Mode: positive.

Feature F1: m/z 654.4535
strong (>30%): 250.180 [C15H24NO2+] 363.264 476.347
medium (5-30%): 222.185 [C14H24NO+] 223.186 251.182 364.266 477.350
weak (<5%): 109.101 246.213 252.187 366.273 397.089 399.085 466.093 478.357 637.424 638.430
Result: Tentatively dragonamide A, C#CCCCCC(C)C(=O)N(C)C(C(=O)N(C)C(C(=O)N(C)C(C(=O)N(C)C(Cc1ccccc1)C(N)=O)C(C)C)C(C)C)C(C)C or a related isomer (C37H59N5O5, [M+H]+). Eluted at 5.2 min.
Chance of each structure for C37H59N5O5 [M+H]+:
- dragonamide A, C#CCCCCC(C)C(=O)N(C)C(C(=O)N(C)C(C(=O)N(C)C(C(=O)N(C)C(Cc1ccccc1)C(N)=O)C(C)C)C(C)C)C(C)C, p=0.70
- not listed, p=0.30

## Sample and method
Organism: Cyanobacteria
Instrument: maXis
Preparation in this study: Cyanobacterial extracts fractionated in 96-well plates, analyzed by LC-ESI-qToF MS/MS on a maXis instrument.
Method: LC-ESI-qToF MS/MS, maXis
Dataset: Cyanobacteria
